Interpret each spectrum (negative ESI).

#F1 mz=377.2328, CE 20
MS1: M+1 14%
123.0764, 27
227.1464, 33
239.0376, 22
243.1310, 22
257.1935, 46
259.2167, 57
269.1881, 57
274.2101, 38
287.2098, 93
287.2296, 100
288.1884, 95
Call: The ion is C22H33O5-. A better scan would help confirm this. Much of the strong signal is not assigned to this ion. RT = 1.3 min

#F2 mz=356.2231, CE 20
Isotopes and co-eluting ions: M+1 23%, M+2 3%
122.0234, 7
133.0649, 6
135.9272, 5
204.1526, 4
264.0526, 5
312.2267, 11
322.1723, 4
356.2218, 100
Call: Tentative composition C22H30NO3-. RT = 1.3 min

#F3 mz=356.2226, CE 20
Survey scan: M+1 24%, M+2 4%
151.9117, 7
231.1760, 20 C16H23O-
268.2074, 34 C19H26N- (C3H4O3 lost)
298.2310, 7 C21H30O-•
312.2575, 8
338.2173, 15
342.0845, 8
356.2231, 100 C22H30NO3- precursor
Call: Tentative composition C22H30NO3-. Confidence 0.51. RT = 1.3 min.
Candidates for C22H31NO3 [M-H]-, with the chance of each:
  CC(CC1CCC2C3CC(=O)C4=CC(=O)CCC4(C)C3CCC12C)=NO, p=12%
  other, p=88%

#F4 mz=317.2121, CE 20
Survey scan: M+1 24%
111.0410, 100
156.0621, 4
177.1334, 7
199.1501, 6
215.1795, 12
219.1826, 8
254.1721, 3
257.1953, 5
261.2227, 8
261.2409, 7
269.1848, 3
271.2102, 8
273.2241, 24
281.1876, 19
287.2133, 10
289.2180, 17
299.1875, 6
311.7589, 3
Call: The ion is C20H29O3-. Much of the strong signal is not assigned to this ion. RT = 1.3 min

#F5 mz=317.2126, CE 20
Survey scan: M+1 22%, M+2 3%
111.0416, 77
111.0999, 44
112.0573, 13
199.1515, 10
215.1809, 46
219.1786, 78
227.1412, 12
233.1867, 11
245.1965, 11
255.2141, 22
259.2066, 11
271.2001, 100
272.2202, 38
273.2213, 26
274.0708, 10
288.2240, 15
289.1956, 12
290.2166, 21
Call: The ion is C20H29O3-. Much of the strong signal is not assigned to this ion. RT = 1.3 min

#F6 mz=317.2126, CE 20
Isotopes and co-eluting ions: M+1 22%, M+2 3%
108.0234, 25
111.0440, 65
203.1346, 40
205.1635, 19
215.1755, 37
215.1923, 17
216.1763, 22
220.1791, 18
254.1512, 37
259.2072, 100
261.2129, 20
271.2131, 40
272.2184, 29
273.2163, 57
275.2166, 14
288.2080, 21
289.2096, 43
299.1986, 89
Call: The ion is C20H29O3-. Much of the strong signal is not assigned to this ion. RT = 1.3 min

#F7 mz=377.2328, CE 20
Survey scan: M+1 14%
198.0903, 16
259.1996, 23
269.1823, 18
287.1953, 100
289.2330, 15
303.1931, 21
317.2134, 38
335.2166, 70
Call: Tentative composition C22H33O5-. Much of the strong signal is not assigned to this ion. RT = 1.3 min

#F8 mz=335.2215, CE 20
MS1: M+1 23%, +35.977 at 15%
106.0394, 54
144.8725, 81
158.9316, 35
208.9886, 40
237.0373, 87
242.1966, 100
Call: Tentative composition C20H31O4-. A better scan would help confirm this. Much of the strong signal is not assigned to this ion. RT = 1.2 min

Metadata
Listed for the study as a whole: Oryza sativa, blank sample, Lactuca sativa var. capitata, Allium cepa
Instrument: Waters Xevo G2 Q-Tof
Sample metadata: organism: Zingiber mioga; tissue: spike inflorescence
Title: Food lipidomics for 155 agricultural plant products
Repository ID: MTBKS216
